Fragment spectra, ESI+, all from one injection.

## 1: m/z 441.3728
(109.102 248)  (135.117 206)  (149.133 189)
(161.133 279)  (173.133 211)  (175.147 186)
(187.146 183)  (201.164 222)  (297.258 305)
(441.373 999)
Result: Ion C30H49O2+, likely [M+H]+ of C30H48O2; structure open. Likely class: Prenol lipids. Estimated probability 0.85. Elutes at 434 s.
Chance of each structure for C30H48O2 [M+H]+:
Soyaspongenol C, CC1(C)C=CC2(C)CCC3(C)C(=CCC4C5(C)CCC(O)C(C)(CO)C5CCC43C)C2C1 (9%)
glochidonol, C=C(C)C1CCC2(C)CCC3(C)C(CCC4C5(C)C(O)CC(=O)C(C)(C)C5CCC43C)C12 (8%)
other (83%)
Annotated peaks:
m/z 135.117 C10H15+
m/z 149.133 C11H17+
m/z 161.133 C12H17+
m/z 173.133 C13H17+
m/z 201.164 C15H21+
m/z 297.258 C22H33+ (loss of C8H16O2)
m/z 441.373 C30H49O2+ precursor

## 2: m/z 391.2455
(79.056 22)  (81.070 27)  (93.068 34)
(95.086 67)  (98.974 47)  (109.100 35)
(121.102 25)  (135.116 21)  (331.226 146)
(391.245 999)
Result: Ion formula C21H36NaO5+; adduct and structure open. Elutes at 453 s.

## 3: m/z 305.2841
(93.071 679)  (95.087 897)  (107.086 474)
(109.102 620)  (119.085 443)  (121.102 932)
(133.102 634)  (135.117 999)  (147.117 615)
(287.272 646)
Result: Tentatively the lipid FA 21:2 (C21H38O2, [M+H-H2O]+). Estimated probability 0.58. Elutes at 474 s.
Annotated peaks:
m/z 93.071 C7H9+
m/z 95.087 C7H11+
m/z 107.086 C8H11+ (loss of C13H26O)
m/z 109.102 C8H13+ (loss of C13H24O)
m/z 119.085 C9H11+ (loss of C12H26O)
m/z 121.102 C9H13+ (loss of C12H24O)
m/z 133.102 C10H13+ (loss of C11H24O)
m/z 135.117 C10H15+ (loss of C11H22O)
m/z 147.117 C11H15+ (loss of C10H22O)

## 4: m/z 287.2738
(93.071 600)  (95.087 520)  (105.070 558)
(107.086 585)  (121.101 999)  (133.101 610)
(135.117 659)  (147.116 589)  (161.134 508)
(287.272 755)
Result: Ranked ion formulas (unconfirmed): C21H35+ 0.39. Fragments with one fitting formula: 135.117 C10H15+, 133.101 C10H13+, 121.101 C9H13+, 107.086 C8H11+, 105.070 C8H9+. Elutes at 474 s.

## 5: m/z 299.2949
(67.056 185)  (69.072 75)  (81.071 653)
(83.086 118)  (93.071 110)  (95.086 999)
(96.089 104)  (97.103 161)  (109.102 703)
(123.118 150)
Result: Ion C19H39O2+, likely [M+H]+ of C19H38O2; structure open. This scan alone may not settle the call. Estimated probability 0.90. Elutes at 492 s.
Chance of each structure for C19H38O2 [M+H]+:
10-hydroxynonadecan-2-one, CCCCCCCCCC(O)CCCCCCCC(C)=O (10%)
11-hydroxynonadecan-2-one, CCCCCCCCC(O)CCCCCCCCC(C)=O (3%)
other (87%)
Annotated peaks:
m/z 83.086 C6H11+
m/z 95.086 C7H11+
m/z 109.102 C8H13+ (loss of C11H26O2)
m/z 123.118 C9H15+ (loss of C10H24O2)

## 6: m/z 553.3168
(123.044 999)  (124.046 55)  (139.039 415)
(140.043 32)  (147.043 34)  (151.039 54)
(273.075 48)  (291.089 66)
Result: Best ion formula, uncertain: C33H45O7+. Estimated probability 0.80. Elutes at 478 s.
Annotated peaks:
m/z 123.044 C7H7O2+
m/z 139.039 C7H7O3+
m/z 151.039 C8H7O3+

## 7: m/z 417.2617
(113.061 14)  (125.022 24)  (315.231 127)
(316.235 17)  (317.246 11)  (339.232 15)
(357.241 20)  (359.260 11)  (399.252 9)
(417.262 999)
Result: Ion formula C23H38NaO5+; adduct and structure open. This scan alone may not settle the call. Estimated probability 0.91. Elutes at 419 s.
Annotated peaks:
m/z 125.022 C4H6NaO3+
m/z 315.231 C19H32NaO2+ (loss of C4H6O3)
m/z 317.246 C19H34NaO2+ (loss of C4H4O3)
m/z 339.232 C23H31O2+ (loss of H7NaO3)
m/z 357.241 C21H34NaO3+ (loss of C2H4O2)
m/z 359.260 C23H35O3+ (loss of H3NaO2)
m/z 399.252 C23H36NaO4+ (loss of H2O)
m/z 417.262 C23H38NaO5+ precursor

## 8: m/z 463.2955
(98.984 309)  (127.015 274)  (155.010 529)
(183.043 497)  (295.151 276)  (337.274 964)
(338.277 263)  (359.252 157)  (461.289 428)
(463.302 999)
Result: Unknown. Elutes at 452 s.

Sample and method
Source given for the study: food metagenome
Acquired on: maXis
Preparation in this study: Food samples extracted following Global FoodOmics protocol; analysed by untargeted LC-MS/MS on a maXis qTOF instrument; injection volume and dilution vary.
Study design: A large collection of diverse food and beverage samples analysed by untargeted LC-MS/MS under the Global FoodOmics protocol. The data are used to build a food chemical inventory and molecular family trees (Qemistree). There is no experimental intervention.
Method: dilution 1x
Material: organic avocado from mexico, peel of avocado, from whole foods la jolla
Data set: GFOP - subsets - Qemistree
Repository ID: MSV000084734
